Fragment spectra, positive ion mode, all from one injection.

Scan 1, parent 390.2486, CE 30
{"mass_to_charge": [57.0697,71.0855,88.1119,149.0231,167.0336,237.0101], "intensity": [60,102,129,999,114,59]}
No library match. No formula scored well. By mass alone: 88.1119 C5H14N+, 71.0855 C5H11+, 57.0697 C4H9+. tR 16.3 min.

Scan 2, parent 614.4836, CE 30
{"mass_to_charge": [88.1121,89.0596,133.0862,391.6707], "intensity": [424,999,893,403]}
Ion formula probably C31H68NO10+. tR 16.3 min.
Annotated peaks: 89.0596 C4H9O2+; 133.0862 C6H13O3+

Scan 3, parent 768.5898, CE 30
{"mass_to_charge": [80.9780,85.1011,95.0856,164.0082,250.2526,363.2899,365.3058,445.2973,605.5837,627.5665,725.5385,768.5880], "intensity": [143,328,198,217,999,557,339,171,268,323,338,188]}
Ion formula probably C44H83NO7P+. tR 16.3 min.
Annotated peaks: 85.1011 C6H13+; 95.0856 C7H11+; 250.2526 C17H32N+; 605.5837 C40H77O3+; 768.5880 precursor

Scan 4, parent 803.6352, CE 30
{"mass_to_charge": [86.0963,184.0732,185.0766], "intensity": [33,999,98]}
Probably PC 37:1, C45H88NO8P, as [M+H]+. The selected precursor is its M+1 isotope peak. tR 16.3 min.

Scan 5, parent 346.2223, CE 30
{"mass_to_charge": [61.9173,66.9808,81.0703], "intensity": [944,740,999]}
Ion formula probably C17H32NO6+. A better scan would help confirm this. tR 16.3 min.

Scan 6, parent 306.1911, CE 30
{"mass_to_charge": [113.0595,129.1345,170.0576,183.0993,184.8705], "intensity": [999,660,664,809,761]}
Ion formula probably C14H28NO6+. This ion alone may not settle the call. Some main peaks are unassigned, so the spectrum may be mixed. tR 16.3 min.

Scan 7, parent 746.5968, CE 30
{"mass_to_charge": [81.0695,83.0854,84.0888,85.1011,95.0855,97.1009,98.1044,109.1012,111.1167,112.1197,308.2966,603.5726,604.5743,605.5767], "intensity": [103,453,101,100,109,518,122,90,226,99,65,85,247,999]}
Ion formula probably C42H83NO7P+. The selected precursor is its M+2 isotope peak. tR 16.3 min.

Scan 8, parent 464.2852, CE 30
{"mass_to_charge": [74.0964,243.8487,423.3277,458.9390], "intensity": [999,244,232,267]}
Ion formula probably C22H42NO9+. This ion alone may not settle the call. tR 16.3 min.
Annotated peaks: 74.0964 C4H12N+

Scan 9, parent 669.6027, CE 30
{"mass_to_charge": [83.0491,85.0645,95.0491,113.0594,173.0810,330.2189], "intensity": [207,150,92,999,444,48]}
C41H81O6+; most likely C41H80O6 as [M+H]+. No structure assigned. tR 16.3 min.
Annotated peaks: 83.0491 C5H7O+; 85.0645 C5H9O+; 95.0491 C6H7O+; 113.0594 C6H9O2+; 173.0810 C8H13O4+

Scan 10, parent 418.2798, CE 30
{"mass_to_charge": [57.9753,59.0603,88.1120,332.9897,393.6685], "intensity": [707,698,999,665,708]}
Ion formula probably C21H40NO7+. A better scan would help confirm this. Some main peaks are unassigned, so the spectrum may be mixed. The spectrum may be mixed. tR 16.3 min.

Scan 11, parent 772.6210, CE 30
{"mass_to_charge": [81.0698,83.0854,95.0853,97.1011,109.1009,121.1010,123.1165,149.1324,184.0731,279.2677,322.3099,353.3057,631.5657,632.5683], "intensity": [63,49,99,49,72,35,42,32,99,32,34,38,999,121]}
The ion is C44H87NO7P+. Likely class: Glycerophospholipids. A better scan would help confirm this. The spectrum may be mixed. tR 16.3 min.
Annotated peaks: 81.0698 C6H9+; 83.0854 C6H11+; 95.0853 C7H11+; 97.1011 C7H13+; 109.1009 C8H13+; 123.1165 C9H15+; 184.0731 C5H15NO4P+; 631.5657 C41H75O4+

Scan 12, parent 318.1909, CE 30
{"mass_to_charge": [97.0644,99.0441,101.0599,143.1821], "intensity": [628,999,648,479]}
Ion formula probably C15H28NO6+. tR 16.3 min.
Annotated peaks: 97.0644 C6H9O+; 99.0441 C5H7O2+; 101.0599 C5H9O2+

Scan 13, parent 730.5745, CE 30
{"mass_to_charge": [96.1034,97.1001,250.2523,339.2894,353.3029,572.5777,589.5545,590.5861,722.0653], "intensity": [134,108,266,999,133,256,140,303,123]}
C41H81NO7P+; most likely C41H80NO7P as [M+H]+. No structure assigned. Likely class: Glycerophospholipids. tR 16.3 min.
Annotated peaks: 97.1001 C7H13+; 250.2523 C17H32N+; 339.2894 C21H39O3+; 589.5545 C39H73O3+; 590.5861 C39H76NO2+

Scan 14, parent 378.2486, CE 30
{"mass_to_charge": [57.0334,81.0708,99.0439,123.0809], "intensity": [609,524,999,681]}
Ion formula probably C18H36NO7+. The spectrum may be mixed. tR 16.3 min.
Annotated peaks: 57.0334 C3H5O+; 99.0439 C5H7O2+; 123.0809 C8H11O+

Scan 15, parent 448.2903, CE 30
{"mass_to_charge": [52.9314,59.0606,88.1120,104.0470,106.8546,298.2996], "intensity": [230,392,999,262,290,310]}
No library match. No formula scored well. By mass alone: 88.1120 C5H14N+, 59.0606 C2H7N2+. tR 16.3 min.

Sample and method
Source: Caenorhabditis elegans
MS platform: Thermo Orbitrap ID-X Tribrid
Medium: NGM plates with OP50, 51 mM NaCl
Time: day 1 adult
Material: whole worms (day 1 adults)
Method: positive mode lipidomics, C18
Genotype: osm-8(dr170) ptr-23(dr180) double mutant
Run details: sample source: C.Elegans tissue
Title: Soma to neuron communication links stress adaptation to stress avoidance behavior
